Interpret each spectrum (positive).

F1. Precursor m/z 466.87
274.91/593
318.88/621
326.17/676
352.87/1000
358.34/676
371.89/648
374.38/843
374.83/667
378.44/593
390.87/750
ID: Reads as inorganic or metal-containing ion. Elutes at 823 s.

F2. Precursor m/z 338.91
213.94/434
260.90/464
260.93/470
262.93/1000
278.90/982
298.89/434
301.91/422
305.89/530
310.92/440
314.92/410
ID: Reads as inorganic or metal-containing ion. Elutes at 824 s.

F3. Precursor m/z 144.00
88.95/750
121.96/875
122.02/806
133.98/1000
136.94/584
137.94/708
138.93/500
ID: Reads as inorganic or metal-containing ion. Elutes at 825 s.

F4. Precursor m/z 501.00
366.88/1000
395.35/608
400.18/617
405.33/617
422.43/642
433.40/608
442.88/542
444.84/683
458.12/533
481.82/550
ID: Reads as inorganic or metal-containing ion. Elutes at 826 s.

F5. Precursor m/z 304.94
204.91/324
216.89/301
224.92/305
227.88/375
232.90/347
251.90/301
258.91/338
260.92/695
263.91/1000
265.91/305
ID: Reads as inorganic or metal-containing ion. Elutes at 826 s.

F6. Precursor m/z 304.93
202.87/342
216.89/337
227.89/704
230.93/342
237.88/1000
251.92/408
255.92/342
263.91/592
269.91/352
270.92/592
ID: Reads as inorganic or metal-containing ion. Elutes at 829 s.

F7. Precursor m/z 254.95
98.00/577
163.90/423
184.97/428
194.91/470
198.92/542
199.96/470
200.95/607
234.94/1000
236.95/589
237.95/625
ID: Reads as inorganic or metal-containing ion. Elutes at 829 s.

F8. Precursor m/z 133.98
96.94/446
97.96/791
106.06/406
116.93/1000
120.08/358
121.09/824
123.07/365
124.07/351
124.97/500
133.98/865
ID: Reads as inorganic or metal-containing ion. A better scan would help confirm this. Elutes at 830 s.

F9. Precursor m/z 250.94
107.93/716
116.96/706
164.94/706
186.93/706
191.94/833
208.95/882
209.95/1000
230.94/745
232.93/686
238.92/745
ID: Reads as inorganic or metal-containing ion. Elutes at 832 s.

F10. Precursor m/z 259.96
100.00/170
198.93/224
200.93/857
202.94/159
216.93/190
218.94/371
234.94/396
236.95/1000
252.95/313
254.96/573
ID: Reads as inorganic or metal-containing ion. Elutes at 833 s.

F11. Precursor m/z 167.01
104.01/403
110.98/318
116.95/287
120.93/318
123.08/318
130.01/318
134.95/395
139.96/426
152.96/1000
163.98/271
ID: Reads as inorganic or metal-containing ion. Elutes at 833 s.

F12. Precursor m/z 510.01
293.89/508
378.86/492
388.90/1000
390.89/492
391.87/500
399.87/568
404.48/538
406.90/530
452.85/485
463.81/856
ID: Reads as inorganic or metal-containing ion. Elutes at 836 s.

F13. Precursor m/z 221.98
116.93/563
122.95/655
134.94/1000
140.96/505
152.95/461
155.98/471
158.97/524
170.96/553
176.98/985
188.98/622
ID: Reads as inorganic or metal-containing ion. Elutes at 836 s.

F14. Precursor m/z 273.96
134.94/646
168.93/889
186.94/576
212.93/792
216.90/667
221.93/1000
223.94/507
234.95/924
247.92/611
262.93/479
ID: Reads as inorganic or metal-containing ion. Elutes at 836 s.

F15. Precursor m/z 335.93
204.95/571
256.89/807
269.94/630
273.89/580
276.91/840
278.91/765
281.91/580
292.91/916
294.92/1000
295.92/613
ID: Reads as inorganic or metal-containing ion. Elutes at 837 s.

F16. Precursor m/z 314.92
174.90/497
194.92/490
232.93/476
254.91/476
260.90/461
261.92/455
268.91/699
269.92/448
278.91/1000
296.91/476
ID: Reads as inorganic or metal-containing ion. Elutes at 838 s.

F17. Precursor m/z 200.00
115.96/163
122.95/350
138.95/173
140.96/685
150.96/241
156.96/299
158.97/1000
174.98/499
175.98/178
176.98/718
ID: Reads as inorganic or metal-containing ion. Elutes at 839 s.

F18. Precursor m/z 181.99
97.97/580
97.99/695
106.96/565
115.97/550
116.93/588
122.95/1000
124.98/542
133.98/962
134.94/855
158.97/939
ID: Reads as inorganic or metal-containing ion. Elutes at 839 s.

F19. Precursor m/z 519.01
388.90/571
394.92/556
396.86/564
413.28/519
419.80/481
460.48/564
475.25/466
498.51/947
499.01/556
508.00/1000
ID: Reads as inorganic or metal-containing ion. Elutes at 840 s.

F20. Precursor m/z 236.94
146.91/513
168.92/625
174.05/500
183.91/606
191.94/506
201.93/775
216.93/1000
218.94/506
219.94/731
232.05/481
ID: Reads as inorganic or metal-containing ion. Elutes at 841 s.

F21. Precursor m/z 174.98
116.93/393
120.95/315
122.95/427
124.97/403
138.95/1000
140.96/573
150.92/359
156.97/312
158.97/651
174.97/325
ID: Reads as inorganic or metal-containing ion. Elutes at 841 s.

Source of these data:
Source: Homo sapiens
MS platform: maXis
This injection: material: sputum; clinical group: cystic fibrosis; method: Bruker maXis qTOF, positive mode, LC-MS/MS; extract: ethyl acetate then methanol
Data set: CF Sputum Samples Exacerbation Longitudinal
Keywords: cystic fibrosis, sputum
